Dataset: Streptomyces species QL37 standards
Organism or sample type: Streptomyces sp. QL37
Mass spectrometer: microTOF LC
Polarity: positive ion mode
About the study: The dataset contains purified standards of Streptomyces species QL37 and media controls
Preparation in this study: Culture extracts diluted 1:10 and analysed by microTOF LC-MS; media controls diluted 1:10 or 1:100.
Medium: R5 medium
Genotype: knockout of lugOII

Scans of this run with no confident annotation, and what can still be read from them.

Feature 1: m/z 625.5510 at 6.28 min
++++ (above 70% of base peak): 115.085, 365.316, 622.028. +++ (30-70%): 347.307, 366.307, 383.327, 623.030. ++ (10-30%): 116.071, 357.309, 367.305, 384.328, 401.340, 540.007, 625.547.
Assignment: Ion formula C37H73N2O5+; adduct and structure open. Likely class: Carboxylic acids and derivatives.
Peak formulas, by exact mass: m/z 115.085 C5H11N2O+ | m/z 116.071 C5H10NO2+ | m/z 357.309 C20H41N2O3+ | m/z 365.316 C22H41N2O2+ | m/z 383.327 C22H43N2O3+ | m/z 401.340 C22H45N2O4+ | m/z 625.547 C37H73N2O5+ precursor

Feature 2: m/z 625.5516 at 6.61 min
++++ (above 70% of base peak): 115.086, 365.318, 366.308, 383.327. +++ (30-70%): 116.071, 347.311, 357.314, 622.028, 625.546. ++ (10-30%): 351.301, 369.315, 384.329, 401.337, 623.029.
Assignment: Ion C37H73N2O5+, likely [M+H]+ of C37H72N2O5; structure open. Likely class: Carboxylic acids and derivatives.
Peak formulas, by exact mass: m/z 115.086 C5H11N2O+ | m/z 116.071 C5H10NO2+ | m/z 351.301 C21H39N2O2+ | m/z 357.314 C20H41N2O3+ | m/z 365.318 C22H41N2O2+ | m/z 369.315 C21H41N2O3+ | m/z 383.327 C22H43N2O3+ | m/z 401.337 C22H45N2O4+ | m/z 625.546 C37H73N2O5+ precursor
Structure candidates for C37H72N2O5 [M+H]+, most likely first: Ornithine-containing lipid, CC(C)CCCCCCCCCCCC(=O)OC(CCCCCCCCCCCC(C)C)CC(=O)NC(CCCN)C(=O)O 19% | other 81%

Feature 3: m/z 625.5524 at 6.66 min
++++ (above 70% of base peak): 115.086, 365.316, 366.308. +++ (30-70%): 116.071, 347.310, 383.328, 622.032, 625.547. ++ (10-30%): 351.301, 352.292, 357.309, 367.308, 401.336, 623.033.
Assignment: Ion C37H73N2O5+, likely [M+H]+ of C37H72N2O5; structure open. Likely class: Carboxylic acids and derivatives.
Peak formulas, by exact mass: m/z 115.086 C5H11N2O+ | m/z 116.071 C5H10NO2+ | m/z 351.301 C21H39N2O2+ | m/z 357.309 C20H41N2O3+ | m/z 365.316 C22H41N2O2+ | m/z 383.328 C22H43N2O3+ | m/z 401.336 C22H45N2O4+ | m/z 625.547 C37H73N2O5+ precursor
Structure candidates for C37H72N2O5 [M+H]+, most likely first: Ornithine-containing lipid, CC(C)CCCCCCCCCCCC(=O)OC(CCCCCCCCCCCC(C)C)CC(=O)NC(CCCN)C(=O)O 19% | other 81%

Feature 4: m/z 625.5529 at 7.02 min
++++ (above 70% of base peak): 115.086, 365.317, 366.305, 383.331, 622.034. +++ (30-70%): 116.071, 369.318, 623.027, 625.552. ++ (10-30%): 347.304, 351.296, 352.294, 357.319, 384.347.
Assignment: Ion C37H73N2O5+, likely [M+H]+ of C37H72N2O5; structure open. Likely class: Carboxylic acids and derivatives.
Peak formulas, by exact mass: m/z 115.086 C5H11N2O+ | m/z 116.071 C5H10NO2+ | m/z 365.317 C22H41N2O2+ | m/z 383.331 C22H43N2O3+ | m/z 384.347 C23H46NO3+ | m/z 625.552 C37H73N2O5+ precursor
Structure candidates for C37H72N2O5 [M+H]+, most likely first: Ornithine-containing lipid, CC(C)CCCCCCCCCCCC(=O)OC(CCCCCCCCCCCC(C)C)CC(=O)NC(CCCN)C(=O)O 19% | other 81%

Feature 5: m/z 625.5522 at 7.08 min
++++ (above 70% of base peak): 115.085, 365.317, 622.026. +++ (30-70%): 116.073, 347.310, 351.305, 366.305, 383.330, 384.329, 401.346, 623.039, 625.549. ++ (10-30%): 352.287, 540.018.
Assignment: Ion C37H73N2O5+, likely [M+H]+ of C37H72N2O5; structure open.
Peak formulas, by exact mass: m/z 115.085 C5H11N2O+ | m/z 351.305 C21H39N2O2+ | m/z 352.287 C21H38NO3+ | m/z 365.317 C22H41N2O2+ | m/z 383.330 C22H43N2O3+ | m/z 625.549 C37H73N2O5+ precursor
Structure candidates for C37H72N2O5 [M+H]+, most likely first: Ornithine-containing lipid, CC(C)CCCCCCCCCCCC(=O)OC(CCCCCCCCCCCC(C)C)CC(=O)NC(CCCN)C(=O)O 19% | other 81%

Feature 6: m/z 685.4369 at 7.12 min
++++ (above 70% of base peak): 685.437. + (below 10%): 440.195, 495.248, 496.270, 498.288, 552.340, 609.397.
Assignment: Tentative composition C42H63NaO4P+. Another ion of the same compound would help confirm this.

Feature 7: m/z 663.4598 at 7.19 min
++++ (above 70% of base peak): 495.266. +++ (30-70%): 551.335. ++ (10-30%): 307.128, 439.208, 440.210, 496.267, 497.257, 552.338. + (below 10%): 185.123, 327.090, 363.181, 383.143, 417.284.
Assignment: Likely Tris(2,4-di-tert-butylphenyl)phosphate, CC(C)(C)c1ccc(OP(=O)(Oc2ccc(C(C)(C)C)cc2C(C)(C)C)Oc2ccc(C(C)(C)C)cc2C(C)(C)C)c(C(C)(C)C)c1 (C42H63O4P, [M+H]+).
Peak formulas, by exact mass: m/z 383.143 C22H24O4P+ | m/z 439.208 C26H32O4P+ | m/z 495.266 C30H40O4P+ (loss of C12H24) | m/z 551.335 C34H48O4P+ (loss of C8H16)
Structure candidates for C42H63O4P [M+H]+, most likely first: Tris(2,4-di-tert-butylphenyl)phosphate, CC(C)(C)c1ccc(OP(=O)(Oc2ccc(C(C)(C)C)cc2C(C)(C)C)Oc2ccc(C(C)(C)C)cc2C(C)(C)C)c(C(C)(C)C)c1 81% | other 19%

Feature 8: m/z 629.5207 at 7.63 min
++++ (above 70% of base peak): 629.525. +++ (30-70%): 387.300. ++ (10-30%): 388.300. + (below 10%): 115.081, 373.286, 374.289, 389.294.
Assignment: Tentative composition C37H70N2NaO4+.
Peak formulas, by exact mass: m/z 373.286 C21H38N2NaO2+ | m/z 387.300 C22H40N2NaO2+ | m/z 629.525 C37H70N2NaO4+ precursor

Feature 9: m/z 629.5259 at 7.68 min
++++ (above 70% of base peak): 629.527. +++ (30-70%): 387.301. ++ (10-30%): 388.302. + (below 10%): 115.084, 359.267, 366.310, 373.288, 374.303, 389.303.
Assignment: Tentative composition C37H70N2NaO4+.
Peak formulas, by exact mass: m/z 387.301 C22H40N2NaO2+ | m/z 629.527 C37H70N2NaO4+ precursor

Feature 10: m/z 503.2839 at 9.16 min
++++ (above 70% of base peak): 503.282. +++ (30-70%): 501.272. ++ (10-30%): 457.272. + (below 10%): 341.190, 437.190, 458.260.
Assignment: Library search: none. No confident formula. Neutral losses: CH3NO to 458.260, CH2O2 to 457.272.
